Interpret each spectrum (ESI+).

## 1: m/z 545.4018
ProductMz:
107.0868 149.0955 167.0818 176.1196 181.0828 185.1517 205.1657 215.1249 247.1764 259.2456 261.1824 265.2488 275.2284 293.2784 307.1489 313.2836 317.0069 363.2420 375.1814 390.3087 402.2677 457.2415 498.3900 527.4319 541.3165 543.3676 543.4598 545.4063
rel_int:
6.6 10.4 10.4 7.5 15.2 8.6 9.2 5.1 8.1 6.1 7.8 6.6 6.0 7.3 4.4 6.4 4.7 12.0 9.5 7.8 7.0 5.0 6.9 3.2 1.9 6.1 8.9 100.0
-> Tentative composition C28H58NaO8+. This ion alone may not settle the call. Eluted at 440 s.

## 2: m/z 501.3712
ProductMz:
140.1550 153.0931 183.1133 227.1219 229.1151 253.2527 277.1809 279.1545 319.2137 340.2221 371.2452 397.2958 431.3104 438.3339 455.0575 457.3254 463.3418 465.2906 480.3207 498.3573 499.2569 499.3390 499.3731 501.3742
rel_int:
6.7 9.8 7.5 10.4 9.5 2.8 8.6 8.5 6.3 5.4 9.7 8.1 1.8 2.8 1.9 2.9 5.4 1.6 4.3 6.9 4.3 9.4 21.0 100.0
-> Tentative composition C26H54NaO7+. This ion alone may not settle the call. Eluted at 442 s.

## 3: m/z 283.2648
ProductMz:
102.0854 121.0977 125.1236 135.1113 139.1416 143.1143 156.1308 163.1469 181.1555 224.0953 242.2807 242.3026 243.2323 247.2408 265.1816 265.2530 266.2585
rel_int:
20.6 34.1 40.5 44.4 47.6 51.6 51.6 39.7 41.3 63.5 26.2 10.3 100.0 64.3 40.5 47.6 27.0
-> The ion is C18H35O2+. A better scan would help confirm this. Much of the strong signal is not assigned to this ion. Eluted at 463 s.

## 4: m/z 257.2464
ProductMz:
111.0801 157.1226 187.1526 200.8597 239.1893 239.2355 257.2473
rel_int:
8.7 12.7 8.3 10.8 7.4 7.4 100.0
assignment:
[C7H11O+ (loss of C9H22O)] [C9H17O2+ (loss of C7H16)] - - - [C16H31O+ (loss of H2O)] [C16H33O2+ (precursor)]
-> Tentative composition C16H33O2+. Eluted at 461 s.
Ranked candidates for C16H32O2 [M+H]+: 0.14 9-hydroxyhexadecan-8-one, CCCCCCCC(=O)C(O)CCCCCCC; 0.03 3-hydroxyhexadecan-4-one, CCCCCCCCCCCCC(=O)C(O)CC; 0.83 not listed

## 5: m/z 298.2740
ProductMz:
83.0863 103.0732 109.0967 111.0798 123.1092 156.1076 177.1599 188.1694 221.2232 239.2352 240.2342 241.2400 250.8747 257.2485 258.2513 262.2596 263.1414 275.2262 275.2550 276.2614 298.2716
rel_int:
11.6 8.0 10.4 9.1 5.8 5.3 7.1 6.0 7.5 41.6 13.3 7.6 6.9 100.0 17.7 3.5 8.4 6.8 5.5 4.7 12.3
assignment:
[C6H11+] - - [C7H11O+ (loss of C11H25NO)] - - - - - [C16H31O+ (loss of C2H5NO)] - - - [C16H33O2+ (loss of C2H3N)] - - - - - - [C18H36NO2+ (precursor)]
-> The ion is C18H36NO2+. A better scan would help confirm this. Eluted at 460 s.

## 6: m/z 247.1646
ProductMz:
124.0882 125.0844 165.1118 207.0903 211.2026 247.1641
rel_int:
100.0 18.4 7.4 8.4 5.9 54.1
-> Tentative composition C12H19N6+. A better scan would help confirm this. Eluted at 453 s.

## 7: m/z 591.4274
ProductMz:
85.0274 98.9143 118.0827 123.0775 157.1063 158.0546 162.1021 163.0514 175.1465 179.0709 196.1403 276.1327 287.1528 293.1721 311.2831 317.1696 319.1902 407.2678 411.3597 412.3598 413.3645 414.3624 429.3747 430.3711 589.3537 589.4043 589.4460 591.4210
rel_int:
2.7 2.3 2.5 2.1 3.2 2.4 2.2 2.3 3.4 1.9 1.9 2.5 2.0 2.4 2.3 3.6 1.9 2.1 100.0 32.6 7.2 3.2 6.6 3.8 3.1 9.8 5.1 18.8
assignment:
- - - - - - - - - - - - - - - - - - [C29H47O+ (loss of C6H12O6)] - - - [C29H49O2+ (loss of C6H10O5)] - - - - [C35H59O7+ (precursor)]
-> Likely formula C35H58O7 ([M+H]+, ion C35H59O7+). Eluted at 436 s.
Ranked candidates for C35H58O7 [M+H]+: 0.45 CCC(CCC(C)C1CCC2C3C(=O)C=C4CC(OC5OC(CO)C(O)C(O)C5O)CCC4(C)C3CCC12C)C(C)C; 0.55 not listed

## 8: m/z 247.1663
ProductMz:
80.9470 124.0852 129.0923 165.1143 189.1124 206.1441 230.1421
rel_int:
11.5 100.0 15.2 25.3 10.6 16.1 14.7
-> The ion is C12H19N6+. A better scan would help confirm this. Much of the strong signal is not assigned to this ion. Eluted at 459 s.

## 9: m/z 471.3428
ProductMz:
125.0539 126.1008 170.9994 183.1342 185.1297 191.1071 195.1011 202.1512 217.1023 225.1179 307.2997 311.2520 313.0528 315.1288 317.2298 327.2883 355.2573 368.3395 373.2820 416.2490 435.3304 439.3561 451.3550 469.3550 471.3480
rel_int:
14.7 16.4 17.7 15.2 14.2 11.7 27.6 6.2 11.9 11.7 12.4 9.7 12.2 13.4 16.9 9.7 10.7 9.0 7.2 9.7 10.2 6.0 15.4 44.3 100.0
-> Tentative composition C30H47O4+. A better scan would help confirm this. Much of the strong signal is not assigned to this ion. Eluted at 454 s.

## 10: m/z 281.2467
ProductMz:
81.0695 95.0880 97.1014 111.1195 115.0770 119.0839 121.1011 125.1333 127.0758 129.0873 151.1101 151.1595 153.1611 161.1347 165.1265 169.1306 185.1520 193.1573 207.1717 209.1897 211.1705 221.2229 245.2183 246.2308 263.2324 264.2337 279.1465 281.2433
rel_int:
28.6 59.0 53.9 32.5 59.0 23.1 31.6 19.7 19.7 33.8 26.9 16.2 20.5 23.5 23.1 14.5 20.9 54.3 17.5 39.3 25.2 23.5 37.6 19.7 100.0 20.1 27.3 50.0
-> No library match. Formula: undetermined. Small ions: 125.1333 C9H17+, 121.1011 C9H13+, 97.1014 C7H13+, 81.0695 C6H9+. Eluted at 443 s.

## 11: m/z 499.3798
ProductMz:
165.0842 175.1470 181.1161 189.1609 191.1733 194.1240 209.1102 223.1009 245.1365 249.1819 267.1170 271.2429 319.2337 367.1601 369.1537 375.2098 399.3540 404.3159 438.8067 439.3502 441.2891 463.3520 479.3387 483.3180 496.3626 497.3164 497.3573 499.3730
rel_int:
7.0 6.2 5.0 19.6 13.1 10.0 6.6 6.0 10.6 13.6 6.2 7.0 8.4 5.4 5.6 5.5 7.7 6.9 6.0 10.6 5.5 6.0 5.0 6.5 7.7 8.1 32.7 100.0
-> Tentative composition C32H51O4+. A better scan would help confirm this. Eluted at 454 s.

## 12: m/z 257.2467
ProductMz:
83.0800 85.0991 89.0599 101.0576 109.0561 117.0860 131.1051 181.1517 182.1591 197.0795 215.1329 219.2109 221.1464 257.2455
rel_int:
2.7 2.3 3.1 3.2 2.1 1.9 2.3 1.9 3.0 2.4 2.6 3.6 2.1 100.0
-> Likely formula C16H32O2 ([M+H]+, ion C16H33O2+). Eluted at 460 s.

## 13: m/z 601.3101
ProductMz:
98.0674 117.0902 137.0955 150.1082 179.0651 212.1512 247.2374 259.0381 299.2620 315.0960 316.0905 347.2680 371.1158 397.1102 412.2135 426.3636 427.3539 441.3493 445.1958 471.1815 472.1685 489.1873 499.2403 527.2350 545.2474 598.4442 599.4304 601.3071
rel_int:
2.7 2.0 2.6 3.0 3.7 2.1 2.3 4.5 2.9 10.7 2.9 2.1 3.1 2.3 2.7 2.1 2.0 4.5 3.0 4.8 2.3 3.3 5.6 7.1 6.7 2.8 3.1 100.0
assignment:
- [C6H13O2+] [C9H13O+] - - - - - - - - [C19H40O3P+] - - - - [C27H48NaO2+ (loss of CH3O8P)] - - - - [C20H35NaO10P+ (loss of C8H16)] [C23H41NaO8P+ (loss of C5H10O2)] [C24H41NaO9P+ (loss of C4H10O)] [C24H43NaO10P+ (loss of C4H8)] - - [C28H51NaO10P+ (precursor)]
-> Likely formula C28H51O10P ([M+Na]+, ion C28H51NaO10P+). A better scan would help confirm this. Eluted at 451 s.

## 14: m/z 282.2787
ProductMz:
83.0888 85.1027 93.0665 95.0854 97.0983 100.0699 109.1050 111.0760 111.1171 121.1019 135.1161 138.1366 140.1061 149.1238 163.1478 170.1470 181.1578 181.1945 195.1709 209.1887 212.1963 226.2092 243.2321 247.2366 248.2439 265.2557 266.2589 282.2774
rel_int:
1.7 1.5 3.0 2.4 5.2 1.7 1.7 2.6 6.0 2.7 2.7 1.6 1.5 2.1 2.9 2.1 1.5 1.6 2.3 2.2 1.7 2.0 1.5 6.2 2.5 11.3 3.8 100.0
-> The ion is C18H36NO+. Eluted at 436 s.

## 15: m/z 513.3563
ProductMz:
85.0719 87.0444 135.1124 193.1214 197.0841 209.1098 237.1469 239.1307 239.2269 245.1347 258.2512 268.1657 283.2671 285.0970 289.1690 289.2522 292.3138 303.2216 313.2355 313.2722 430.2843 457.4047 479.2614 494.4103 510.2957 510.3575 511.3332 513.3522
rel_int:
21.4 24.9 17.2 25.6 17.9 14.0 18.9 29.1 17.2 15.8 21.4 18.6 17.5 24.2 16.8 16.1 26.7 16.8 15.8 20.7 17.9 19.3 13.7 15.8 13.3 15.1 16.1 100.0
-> The ion is C32H49O5+. A better scan would help confirm this. Eluted at 456 s.

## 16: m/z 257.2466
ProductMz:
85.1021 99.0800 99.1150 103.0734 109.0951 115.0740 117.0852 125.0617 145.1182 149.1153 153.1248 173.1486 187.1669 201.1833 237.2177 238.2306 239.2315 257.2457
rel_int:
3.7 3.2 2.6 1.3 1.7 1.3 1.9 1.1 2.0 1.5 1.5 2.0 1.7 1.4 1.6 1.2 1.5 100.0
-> Likely formula C16H32O2 ([M+H]+, ion C16H33O2+). Eluted at 458 s.

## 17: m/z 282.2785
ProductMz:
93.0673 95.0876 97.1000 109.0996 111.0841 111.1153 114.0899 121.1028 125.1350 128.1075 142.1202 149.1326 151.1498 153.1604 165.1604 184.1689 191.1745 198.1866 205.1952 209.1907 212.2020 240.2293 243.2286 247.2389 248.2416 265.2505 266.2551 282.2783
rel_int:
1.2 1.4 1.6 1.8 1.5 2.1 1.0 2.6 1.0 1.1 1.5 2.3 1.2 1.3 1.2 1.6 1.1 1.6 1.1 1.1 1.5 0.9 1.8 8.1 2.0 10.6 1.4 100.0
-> A weak lead: FA 18:1 amide, C18H35NO, [M+H]+. Eluted at 434 s.

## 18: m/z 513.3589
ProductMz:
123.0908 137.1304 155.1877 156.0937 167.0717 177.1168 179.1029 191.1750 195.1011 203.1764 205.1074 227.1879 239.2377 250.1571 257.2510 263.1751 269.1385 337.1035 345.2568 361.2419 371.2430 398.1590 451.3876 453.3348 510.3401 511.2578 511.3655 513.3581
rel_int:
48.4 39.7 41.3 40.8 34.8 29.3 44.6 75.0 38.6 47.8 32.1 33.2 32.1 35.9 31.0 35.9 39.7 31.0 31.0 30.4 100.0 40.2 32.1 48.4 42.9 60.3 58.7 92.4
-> Tentative composition C32H49O5+. A better scan would help confirm this. Much of the strong signal is not assigned to this ion. Eluted at 459 s.

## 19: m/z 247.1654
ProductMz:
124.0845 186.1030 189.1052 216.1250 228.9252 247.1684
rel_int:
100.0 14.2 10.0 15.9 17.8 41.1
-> The ion is C12H19N6+. A better scan would help confirm this. Much of the strong signal is not assigned to this ion. Eluted at 460 s.

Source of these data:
Instrument: maXis
Run type: blank
Project: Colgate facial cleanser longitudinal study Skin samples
